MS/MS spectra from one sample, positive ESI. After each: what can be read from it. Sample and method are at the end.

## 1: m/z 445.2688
83.049 ... 10 [C5H7O+]; 86.096 ... 5 [C5H12N+]; 95.085 ... 3; 99.044 ... 8 [C5H7O2+]; 133.088 ... 4; 148.111 ... 100 [C10H14N+]; 149.115 ... 11; 160.076 ... 5 [C10H10NO+]
163.148 ... 3; 170.117 ... 58 [C9H16NO2+]; 171.120 ... 6; 189.164 ... 5 [C14H21+]; 252.159 ... 49 [C14H22NO3+]; 253.162 ... 6; 442.270 ... 4; 443.299 ... 2
445.270 ... 49 [C25H37N2O5+ (precursor)]
Result: Tentative composition C25H37N2O5+. Estimated probability 0.66. RT 473 s.

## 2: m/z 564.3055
109.101 ... 1 [C8H13+]; 160.075 ... 18 [C10H10NO+]; 161.078 ... 2; 163.147 ... 2 [C12H19+]; 187.086 ... 4 [C11H11N2O+]; 225.102 ... 2 [C14H13N2O+]; 227.117 ... 1; 237.102 ... 1
290.211 ... 1; 389.259 ... 1 [C26H33N2O+]; 443.270 ... 1; 445.285 ... 1 [C29H37N2O2+]; 461.280 ... 1 [C29H37N2O3+]; 471.264 ... 1; 518.302 ... 1; 535.281 ... 1 [C31H39N2O6+ (loss of CH3N)]
546.296 ... 4 [C32H40N3O5+ (loss of H2O)]; 547.299 ... 2; 564.307 ... 100 [C32H42N3O6+ (precursor)]
Result: Tentative composition C32H42N3O6+. Estimated probability 0.65. RT 459 s.

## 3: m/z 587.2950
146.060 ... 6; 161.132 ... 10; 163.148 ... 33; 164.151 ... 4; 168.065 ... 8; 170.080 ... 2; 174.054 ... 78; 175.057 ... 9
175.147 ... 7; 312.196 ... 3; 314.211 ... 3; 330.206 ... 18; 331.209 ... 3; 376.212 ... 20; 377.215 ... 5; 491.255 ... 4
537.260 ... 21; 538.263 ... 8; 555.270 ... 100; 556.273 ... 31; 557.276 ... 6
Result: Precursor loses CH4O to 555.270. Low-mass fragments fit 163.148 C12H19+, 161.132 C12H17+. RT 452 s.

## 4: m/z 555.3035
107.085 ... 3; 146.060 ... 8 [C9H8NO+]; 160.075 ... 100 [C10H10NO+]; 161.078 ... 9; 163.147 ... 51 [C12H19+]; 164.151 ... 7; 174.054 ... 78 [C10H8NO2+]; 175.058 ... 8
315.134 ... 4 [C17H19N2O4+]; 376.212 ... 2; 477.275 ... 7 [C29H37N2O4+ (loss of C2H6O3)]; 478.278 ... 2; 523.281 ... 80 [C30H39N2O6+ (loss of CH4O)]; 524.284 ... 28; 525.287 ... 4; 537.260 ... 34
538.264 ... 10; 552.314 ... 5; 553.256 ... 7; 553.291 ... 10
Result: Tentative composition C31H43N2O7+. Estimated probability 0.81. RT 469 s.

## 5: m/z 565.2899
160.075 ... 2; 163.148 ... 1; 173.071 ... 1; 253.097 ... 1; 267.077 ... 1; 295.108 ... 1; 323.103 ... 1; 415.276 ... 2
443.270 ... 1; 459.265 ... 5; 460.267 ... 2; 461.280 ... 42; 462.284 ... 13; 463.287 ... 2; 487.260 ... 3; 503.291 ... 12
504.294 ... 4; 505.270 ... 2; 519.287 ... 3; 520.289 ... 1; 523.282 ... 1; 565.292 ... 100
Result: Candidate ion formulas, none certain: C32H41N2O7+ (score 0.44, explains 100%). RT 472 s.

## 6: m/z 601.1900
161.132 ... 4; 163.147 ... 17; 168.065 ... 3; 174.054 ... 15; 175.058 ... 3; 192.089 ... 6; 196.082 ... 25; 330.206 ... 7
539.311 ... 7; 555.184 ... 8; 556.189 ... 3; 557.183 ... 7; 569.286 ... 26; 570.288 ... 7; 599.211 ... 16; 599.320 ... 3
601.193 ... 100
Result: Precursor loses CH2O2 to 555.184. Low-mass fragments fit 161.132 C12H17+. RT 469 s.

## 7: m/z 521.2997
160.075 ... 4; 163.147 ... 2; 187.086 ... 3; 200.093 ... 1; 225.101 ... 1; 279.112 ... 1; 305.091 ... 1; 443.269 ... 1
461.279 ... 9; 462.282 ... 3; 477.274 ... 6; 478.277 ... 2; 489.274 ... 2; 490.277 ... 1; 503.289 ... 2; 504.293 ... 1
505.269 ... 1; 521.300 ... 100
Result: Precursor loses H2O to 503.289, CH4O to 489.274, C2H4O2 to 461.279. RT 460 s.

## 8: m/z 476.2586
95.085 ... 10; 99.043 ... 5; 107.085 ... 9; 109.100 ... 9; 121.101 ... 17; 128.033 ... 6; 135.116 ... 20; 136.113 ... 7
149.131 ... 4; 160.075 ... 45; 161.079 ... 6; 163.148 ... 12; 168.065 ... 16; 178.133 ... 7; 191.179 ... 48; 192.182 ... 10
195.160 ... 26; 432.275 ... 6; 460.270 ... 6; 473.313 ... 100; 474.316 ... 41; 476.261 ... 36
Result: Low-mass fragments fit 163.148 C12H19+, 136.113 C9H14N+, 135.116 C10H15+, 121.101 C9H13+, 107.085 C8H11+, 95.085 C7H11+. RT 471 s.

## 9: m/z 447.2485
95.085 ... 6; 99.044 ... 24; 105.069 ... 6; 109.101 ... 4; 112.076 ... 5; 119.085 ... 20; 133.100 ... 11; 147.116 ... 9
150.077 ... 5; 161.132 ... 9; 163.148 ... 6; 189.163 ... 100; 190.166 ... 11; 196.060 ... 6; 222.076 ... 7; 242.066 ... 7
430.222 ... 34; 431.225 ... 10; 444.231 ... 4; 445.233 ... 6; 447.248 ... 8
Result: Precursor loses NH3 to 430.222. Candidate ion formulas, none certain: C24H35N2O6+ (score 0.73, explains 92%); C22H36N2NaO6+ (score 0.11, explains 97%). Assuming C24H35N2O6+: assigned ions: 430.222 C24H32NO6+, 242.066 C10H12NO6+, 222.076 C11H12NO4+, 196.060 C9H10NO4+, 189.163 C14H21+, 163.148 C12H19+, 161.132 C12H17+, 147.116 C11H15+, 133.100 C10H13+, 119.085 C9H11+, 112.076 C6H10NO+, 109.101 C8H13+, 105.069 C8H9+, 99.044 C5H7O2+, 95.085 C7H11+. RT 465 s.

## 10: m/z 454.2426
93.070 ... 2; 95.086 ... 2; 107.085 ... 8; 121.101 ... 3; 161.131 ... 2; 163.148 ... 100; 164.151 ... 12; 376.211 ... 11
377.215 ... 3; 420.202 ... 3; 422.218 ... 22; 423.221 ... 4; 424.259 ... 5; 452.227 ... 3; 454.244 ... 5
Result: Precursor loses CH4O to 422.218. Low-mass fragments fit 163.148 C12H19+, 107.085 C8H11+. Candidate ion formulas, none certain: C23H36NO8+ (score 0.49, explains 88%). RT 463 s.

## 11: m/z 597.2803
146.059 ... 11 [C9H8NO+]; 160.075 ... 16 [C10H10NO+]; 161.132 ... 7 [C12H17+]; 163.147 ... 22 [C12H19+]; 174.054 ... 100 [C10H8NO2+]; 175.058 ... 13; 175.149 ... 8 [C13H19+]; 192.089 ... 13
196.082 ... 11 [C7H10N5O2+]; 312.196 ... 12 [C20H26NO2+]; 330.207 ... 15 [C20H28NO3+]; 372.217 ... 6; 418.222 ... 7 [C24H28N5O2+]; 539.313 ... 13; 551.276 ... 13 [C32H35N6O3+ (loss of CH2O2)]; 552.280 ... 6
569.286 ... 7 [C32H37N6O4+ (loss of CO)]; 579.270 ... 31 [C33H35N6O4+ (loss of H2O)]; 580.274 ... 9; 594.320 ... 9; 595.304 ... 18; 597.281 ... 70 [C33H37N6O5+ (precursor)]
Result: Tentative composition C33H37N6O5+. Estimated probability 0.51. RT 473 s.

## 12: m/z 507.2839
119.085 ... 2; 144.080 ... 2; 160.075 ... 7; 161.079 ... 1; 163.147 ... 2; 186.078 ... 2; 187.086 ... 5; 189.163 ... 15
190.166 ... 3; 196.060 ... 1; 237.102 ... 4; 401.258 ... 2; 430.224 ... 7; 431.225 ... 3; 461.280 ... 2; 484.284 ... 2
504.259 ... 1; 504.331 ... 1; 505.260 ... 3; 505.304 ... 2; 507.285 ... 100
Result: Precursor loses CH2O2 to 461.280. Low-mass fragments fit 144.080 C10H10N+. RT 472 s.

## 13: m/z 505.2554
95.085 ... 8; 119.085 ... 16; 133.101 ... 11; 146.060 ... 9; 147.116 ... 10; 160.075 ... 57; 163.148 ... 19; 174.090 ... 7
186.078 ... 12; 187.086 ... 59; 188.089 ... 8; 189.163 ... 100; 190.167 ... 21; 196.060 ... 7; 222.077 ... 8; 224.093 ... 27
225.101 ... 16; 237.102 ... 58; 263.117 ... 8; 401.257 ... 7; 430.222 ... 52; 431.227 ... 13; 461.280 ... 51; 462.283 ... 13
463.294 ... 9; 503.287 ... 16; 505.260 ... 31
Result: Precursor loses C2H5NO2 to 430.222. Low-mass fragments fit 163.148 C12H19+, 147.116 C11H15+, 133.101 C10H13+, 95.085 C7H11+. RT 470 s.

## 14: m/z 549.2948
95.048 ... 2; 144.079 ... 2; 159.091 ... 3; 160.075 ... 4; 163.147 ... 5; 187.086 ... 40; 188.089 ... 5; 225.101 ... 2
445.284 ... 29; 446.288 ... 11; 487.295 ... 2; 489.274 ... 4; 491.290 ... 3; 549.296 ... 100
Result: Precursor loses C2H4O2 to 489.274. Low-mass fragments fit 159.091 C10H11N2+. Candidate ion formulas, none certain: C32H41N2O6+ (score 0.08, explains 93%). RT 468 s.

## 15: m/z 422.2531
81.070 ... 7 [C6H9+]; 95.085 ... 9 [C7H11+]; 107.085 ... 10 [C8H11+]; 109.101 ... 10 [C8H13+]; 120.044 ... 6 [C7H6NO+]; 121.100 ... 7 [C9H13+]; 138.055 ... 6 [C7H8NO2+]; 146.059 ... 11 [C9H8NO+]
152.069 ... 12 [C8H10NO2+]; 161.131 ... 6 [C12H17+]; 163.147 ... 100 [C12H19+]; 164.070 ... 8 [C9H10NO2+]; 164.150 ... 10; 178.086 ... 14 [C10H12NO2+]; 316.227 ... 25 [C20H30NO2+]; 317.230 ... 7
376.212 ... 13 [C21H30NO5+ (loss of C2H6O)]; 404.243 ... 19 [C23H34NO5+ (loss of H2O)]; 405.240 ... 40; 406.227 ... 17; 414.205 ... 16; 414.706 ... 8; 422.253 ... 95 [C23H36NO6+ (precursor)]
Result: Tentative composition C23H36NO6+. Estimated probability 0.87. RT 463 s.

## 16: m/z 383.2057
81.070 ... 2; 93.070 ... 3; 95.085 ... 6 [C7H11+]; 107.085 ... 9 [C8H11+]; 109.101 ... 5 [C8H13+]; 119.085 ... 2; 121.101 ... 3; 123.117 ... 2
135.116 ... 2; 137.132 ... 2; 163.148 ... 100 [C12H19+]; 164.151 ... 11; 165.090 ... 2; 255.086 ... 3; 255.174 ... 4; 273.185 ... 4
283.169 ... 9 [C19H23O2+]; 301.179 ... 22 [C19H25O3+ (loss of CH6O4)]; 302.184 ... 5; 319.190 ... 15 [C19H27O4+ (loss of CH2O2 + H2O)]; 320.194 ... 2; 329.174 ... 2; 337.200 ... 11 [C19H29O5+ (loss of CH2O2)]; 338.204 ... 3
347.186 ... 3; 365.196 ... 4
Result: Likely formula C20H30O7 ([M+H]+, ion C20H31O7+). Estimated probability 0.82. RT 464 s.

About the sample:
Organism: Dendrilla (sponge)
Preparation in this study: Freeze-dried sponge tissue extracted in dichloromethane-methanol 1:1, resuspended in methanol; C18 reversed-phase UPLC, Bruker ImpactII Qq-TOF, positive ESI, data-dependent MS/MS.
This injection: material: frozen sponge tissue; extract: dichloromethane-methanol (1:1); setting: Solomon Islands; method: C18 reversed phase, positive ESI, Bruker ImpactII Qq-TOF
Study: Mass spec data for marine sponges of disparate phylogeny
